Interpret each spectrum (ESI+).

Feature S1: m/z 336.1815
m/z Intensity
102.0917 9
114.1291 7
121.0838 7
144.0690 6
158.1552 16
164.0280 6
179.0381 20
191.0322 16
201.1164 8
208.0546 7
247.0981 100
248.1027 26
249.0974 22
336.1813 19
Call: Tentatively Hydroxychloroquine, CCN(CCO)CCCC(C)Nc1ccnc2cc(Cl)ccc12 (C18H26ClN3O, [M+H]+). Likely class: Quinolines and derivatives. Confidence 0.58. Eluted at 44 s.
Chance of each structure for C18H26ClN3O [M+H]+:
- Hydroxychloroquine, CCN(CCO)CCCC(C)Nc1ccnc2cc(Cl)ccc12, p=58%
- CCN(CCO)CCCC(C)Nc1ccnc2ccc(Cl)cc12, p=4%
- none of these, p=38%
Annotated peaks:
- 102.0917 C5H12NO+
- 179.0381 C9H8ClN2+ (loss of C9H19NO)
- 201.1164 C10H18ClN2+ (loss of C8H9NO)
- 247.0981 C14H16ClN2+ (loss of C4H11NO)
- 336.1813 precursor

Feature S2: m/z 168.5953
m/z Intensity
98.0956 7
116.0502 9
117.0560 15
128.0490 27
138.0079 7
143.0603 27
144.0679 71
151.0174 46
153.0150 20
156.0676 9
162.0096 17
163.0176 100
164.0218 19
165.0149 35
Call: Unassigned. Eluted at 97 s.

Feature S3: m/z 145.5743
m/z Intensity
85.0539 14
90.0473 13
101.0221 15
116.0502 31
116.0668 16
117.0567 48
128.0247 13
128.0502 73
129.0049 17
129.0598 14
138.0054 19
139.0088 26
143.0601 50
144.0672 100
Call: No annotation. Eluted at 100 s.

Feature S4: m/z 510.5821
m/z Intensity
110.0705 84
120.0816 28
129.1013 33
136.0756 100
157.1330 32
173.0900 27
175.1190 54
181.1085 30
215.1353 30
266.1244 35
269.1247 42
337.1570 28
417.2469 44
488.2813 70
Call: By mass alone: 120.0816 C8H10N+. Possible markers: 120.0816 (phenylalanine immonium). Eluted at 188 s.

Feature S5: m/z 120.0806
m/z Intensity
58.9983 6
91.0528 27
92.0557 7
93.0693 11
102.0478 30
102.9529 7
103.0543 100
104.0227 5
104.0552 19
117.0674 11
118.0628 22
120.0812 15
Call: Composition C8H10N+; not identified further. A better scan would help confirm this. Confidence 0.90. Eluted at 34 s.
Annotated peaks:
- 91.0528 C7H7+ (loss of CH3N)
- 93.0693 C7H9+ (loss of HCN)
- 103.0543 C8H7+ (loss of NH3)
- 120.0812 precursor

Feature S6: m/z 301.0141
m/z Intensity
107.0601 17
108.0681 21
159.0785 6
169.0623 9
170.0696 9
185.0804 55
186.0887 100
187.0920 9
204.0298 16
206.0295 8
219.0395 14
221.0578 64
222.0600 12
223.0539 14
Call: Tentative formulas, best first: C10H10ClN4O3S+ (score 0.08, explains 67%). Mass differences fit SO3 to 221.0578. Eluted at 38 s.

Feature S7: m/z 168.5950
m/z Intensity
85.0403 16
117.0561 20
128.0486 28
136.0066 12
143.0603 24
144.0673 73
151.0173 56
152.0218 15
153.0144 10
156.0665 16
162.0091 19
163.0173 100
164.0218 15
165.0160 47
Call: No confident match or formula. Eluted at 84 s.

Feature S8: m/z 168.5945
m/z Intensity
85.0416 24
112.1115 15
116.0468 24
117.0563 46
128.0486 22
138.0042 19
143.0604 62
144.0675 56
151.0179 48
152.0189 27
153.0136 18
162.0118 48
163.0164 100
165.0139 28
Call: No annotation. Eluted at 39 s.

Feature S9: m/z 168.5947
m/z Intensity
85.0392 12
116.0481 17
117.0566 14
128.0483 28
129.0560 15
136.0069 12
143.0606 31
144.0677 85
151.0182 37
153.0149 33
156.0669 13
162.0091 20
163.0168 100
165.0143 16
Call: Unknown. Eluted at 71 s.

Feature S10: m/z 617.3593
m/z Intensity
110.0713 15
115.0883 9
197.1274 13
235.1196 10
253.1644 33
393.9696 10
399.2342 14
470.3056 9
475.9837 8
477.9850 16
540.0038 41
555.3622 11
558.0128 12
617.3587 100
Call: Ion C26H49N8O9+, likely [M+H]+ of C26H48N8O9; structure open. A better scan would help confirm this. Confidence 0.73. Eluted at 186 s.
Annotated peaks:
- 110.0713 C5H8N3+
- 197.1274 C10H17N2O2+
- 555.3622 C25H47N8O6+ (loss of CH2O3)
- 617.3587 precursor

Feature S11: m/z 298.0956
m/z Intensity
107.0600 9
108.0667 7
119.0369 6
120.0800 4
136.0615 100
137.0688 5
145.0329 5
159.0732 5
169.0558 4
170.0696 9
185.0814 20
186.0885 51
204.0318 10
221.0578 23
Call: Not annotated. Eluted at 49 s.

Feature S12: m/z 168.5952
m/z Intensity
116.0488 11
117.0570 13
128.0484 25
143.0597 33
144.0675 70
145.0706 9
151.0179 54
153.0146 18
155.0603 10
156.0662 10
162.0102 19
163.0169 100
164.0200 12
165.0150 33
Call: No confident match or formula. Eluted at 95 s.

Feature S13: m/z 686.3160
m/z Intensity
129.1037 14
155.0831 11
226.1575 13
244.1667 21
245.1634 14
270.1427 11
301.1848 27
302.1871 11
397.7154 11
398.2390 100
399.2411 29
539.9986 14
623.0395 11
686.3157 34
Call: Ion C29H48N7O10S+, likely [M+H]+ of C29H47N7O10S; structure open. A better scan would help confirm this. Confidence 0.87. Eluted at 138 s.
Chance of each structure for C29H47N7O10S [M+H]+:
- CSCCC(NC(C)=O)C(=O)NC(CC(=O)O)C(=O)N1CCCC1C(=O)NCC(=O)N1CCCC1C(=O)NC(CCCCN)C(=O)O (in silico), p=17%
- none of these, p=83%
Annotated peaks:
- 226.1575 C16H20N+
- 245.1634 C15H21N2O+
- 686.3157 precursor

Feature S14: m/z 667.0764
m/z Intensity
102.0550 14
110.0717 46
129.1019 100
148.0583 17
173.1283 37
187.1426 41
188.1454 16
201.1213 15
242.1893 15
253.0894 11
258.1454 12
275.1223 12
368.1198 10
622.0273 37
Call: By mass alone: 102.0550 C4H8NO2+. Eluted at 188 s.

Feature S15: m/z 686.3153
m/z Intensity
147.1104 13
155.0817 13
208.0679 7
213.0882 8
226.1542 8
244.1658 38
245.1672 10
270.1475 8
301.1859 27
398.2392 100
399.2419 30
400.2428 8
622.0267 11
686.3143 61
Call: Ion C29H48N7O10S+, likely [M+H]+ of C29H47N7O10S; structure open. Likely class: Polypeptides. Confidence 0.89. Eluted at 146 s.
Chance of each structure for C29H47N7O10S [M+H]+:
- CSCCC(NC(C)=O)C(=O)NC(CC(=O)O)C(=O)N1CCCC1C(=O)NCC(=O)N1CCCC1C(=O)NC(CCCCN)C(=O)O (in silico), p=21%
- none of these, p=79%
Annotated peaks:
- 155.0817 C7H11N2O2+
- 226.1542 C11H20N3O2+
- 244.1658 C11H22N3O3+
- 301.1859 C13H25N4O4+
- 686.3143 precursor

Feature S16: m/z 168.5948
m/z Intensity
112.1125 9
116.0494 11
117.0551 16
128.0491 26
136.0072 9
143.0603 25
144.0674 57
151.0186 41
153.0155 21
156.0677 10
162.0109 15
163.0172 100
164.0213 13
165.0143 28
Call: Unassigned. Eluted at 85 s.

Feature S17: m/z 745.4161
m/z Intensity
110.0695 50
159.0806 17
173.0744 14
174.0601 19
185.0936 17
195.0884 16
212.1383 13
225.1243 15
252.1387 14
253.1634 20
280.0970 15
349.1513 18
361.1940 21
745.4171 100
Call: Unassigned. Eluted at 180 s.

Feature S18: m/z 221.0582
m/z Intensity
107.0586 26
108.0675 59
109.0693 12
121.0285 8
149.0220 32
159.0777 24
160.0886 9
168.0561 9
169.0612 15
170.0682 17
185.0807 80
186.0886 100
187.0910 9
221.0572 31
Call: Ion C10H10ClN4+, likely [M+H]+ of C10H9ClN4; structure open. Confidence 0.79. Eluted at 44 s.
Chance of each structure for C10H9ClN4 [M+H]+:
- 4-N-(6-chloropyridazin-3-yl)benzene-1,4-diamine, Nc1ccc(Nc2ccc(Cl)nn2)cc1, p=22%
- none of these, p=78%
Annotated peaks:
- 185.0807 C10H9N4+ (loss of HCl)
- 221.0572 precursor

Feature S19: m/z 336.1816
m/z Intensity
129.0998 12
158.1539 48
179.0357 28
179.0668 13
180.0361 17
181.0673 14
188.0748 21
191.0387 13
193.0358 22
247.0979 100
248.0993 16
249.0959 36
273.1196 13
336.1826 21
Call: Tentatively Hydroxychloroquine, CCN(CCO)CCCC(C)Nc1ccnc2cc(Cl)ccc12 (C18H26ClN3O, [M+H]+). Eluted at 135 s.

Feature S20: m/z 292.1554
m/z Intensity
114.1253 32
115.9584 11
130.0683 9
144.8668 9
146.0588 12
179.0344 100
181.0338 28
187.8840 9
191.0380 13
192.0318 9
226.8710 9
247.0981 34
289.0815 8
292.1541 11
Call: Ion C16H23ClN3+, likely [M+H]+ of C16H22ClN3; structure open. Much of the strong signal is not assigned to this ion. Eluted at 98 s.

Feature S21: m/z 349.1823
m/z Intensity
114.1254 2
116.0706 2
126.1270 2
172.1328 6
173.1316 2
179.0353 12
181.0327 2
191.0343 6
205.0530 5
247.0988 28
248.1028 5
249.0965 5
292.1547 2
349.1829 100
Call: Tentative composition C14H30NaO8+. This ion alone may not settle the call. Eluted at 159 s.

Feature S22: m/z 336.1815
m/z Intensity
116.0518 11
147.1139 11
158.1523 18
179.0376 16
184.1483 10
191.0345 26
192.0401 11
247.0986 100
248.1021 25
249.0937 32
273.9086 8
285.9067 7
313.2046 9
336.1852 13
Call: Tentatively Hydroxychloroquine, CCN(CCO)CCCC(C)Nc1ccnc2cc(Cl)ccc12 (C18H26ClN3O, [M+H]+). Confidence 0.58. Eluted at 129 s.
Chance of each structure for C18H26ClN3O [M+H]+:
- Hydroxychloroquine, CCN(CCO)CCCC(C)Nc1ccnc2cc(Cl)ccc12, p=58%
- CC[N+]([O-])(CC)CCCC(C)Nc1ccnc2cc(Cl)ccc12, p=4%
- none of these, p=38%
Annotated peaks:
- 158.1523 C9H20NO+ (loss of C9H7ClN2)
- 179.0376 C9H8ClN2+ (loss of C9H19NO)
- 247.0986 C14H16ClN2+ (loss of C4H11NO)
- 336.1852 precursor

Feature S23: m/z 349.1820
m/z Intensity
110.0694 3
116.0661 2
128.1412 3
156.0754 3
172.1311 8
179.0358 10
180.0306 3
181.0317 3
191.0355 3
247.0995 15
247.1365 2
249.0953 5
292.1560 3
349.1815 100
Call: Tentative composition C14H30NaO8+. This ion alone may not settle the call. Eluted at 143 s.

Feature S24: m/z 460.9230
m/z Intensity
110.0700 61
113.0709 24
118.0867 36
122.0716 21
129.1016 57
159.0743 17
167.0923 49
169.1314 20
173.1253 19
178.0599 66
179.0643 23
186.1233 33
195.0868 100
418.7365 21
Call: By mass alone: 118.0867 C5H12NO2+, 113.0709 C5H9N2O+. Eluted at 188 s.

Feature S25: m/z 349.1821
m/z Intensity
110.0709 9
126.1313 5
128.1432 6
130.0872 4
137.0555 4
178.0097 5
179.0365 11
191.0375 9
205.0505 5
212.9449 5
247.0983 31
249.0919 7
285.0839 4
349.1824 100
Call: Tentative composition C14H30NaO8+. This ion alone may not settle the call. Eluted at 132 s.

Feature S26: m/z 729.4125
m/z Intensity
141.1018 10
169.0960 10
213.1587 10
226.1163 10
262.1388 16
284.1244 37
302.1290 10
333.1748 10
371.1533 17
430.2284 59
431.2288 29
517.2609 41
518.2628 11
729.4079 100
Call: Ion C32H57N8O11+, likely [M+H]+ of C32H56N8O11; structure open. Confidence 0.72. Eluted at 54 s.
Chance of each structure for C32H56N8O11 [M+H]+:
- CC(C)CC(NC(=O)C(N)C(C)C)C(=O)NC(CO)C(=O)N1CCCC1C(=O)NC(C)C(=O)NC(CC(=O)O)C(=O)NC(CCCCN)C(=O)O, p=30%
- CCC(C)C(NC(=O)C(N)C(C)C)C(=O)NC(CO)C(=O)N1CCCC1C(=O)NC(C)C(=O)NC(CC(=O)O)C(=O)NC(CCCCN)C(=O)O (in silico), p=3%
- none of these, p=67%
Annotated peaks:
- 141.1018 C7H13N2O+
- 169.0960 C8H13N2O2+
- 213.1587 C11H21N2O2+
- 729.4079 precursor

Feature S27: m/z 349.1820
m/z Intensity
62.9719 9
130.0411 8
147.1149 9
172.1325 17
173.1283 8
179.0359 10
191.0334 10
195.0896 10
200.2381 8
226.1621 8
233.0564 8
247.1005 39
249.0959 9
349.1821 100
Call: No annotation. Eluted at 130 s.

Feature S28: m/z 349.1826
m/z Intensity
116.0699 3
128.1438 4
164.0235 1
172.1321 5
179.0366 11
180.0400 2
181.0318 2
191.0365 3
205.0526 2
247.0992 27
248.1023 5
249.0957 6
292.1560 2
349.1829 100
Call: Tentative composition C14H30NaO8+. This ion alone may not settle the call. Eluted at 161 s.

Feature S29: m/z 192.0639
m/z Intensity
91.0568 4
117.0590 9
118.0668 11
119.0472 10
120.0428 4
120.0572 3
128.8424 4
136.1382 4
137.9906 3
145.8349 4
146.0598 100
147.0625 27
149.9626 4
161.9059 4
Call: Composition C10H10NO3+; not identified further. A better scan would help confirm this. Confidence 0.96. Eluted at 104 s.
Annotated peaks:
- 146.0598 C9H8NO+ (loss of CH2O2)

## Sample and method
Source: Homo sapiens
Instrument: maXis
Method: aqueous extract, maXis
Material: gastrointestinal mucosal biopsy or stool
Project: Human dataset
Repository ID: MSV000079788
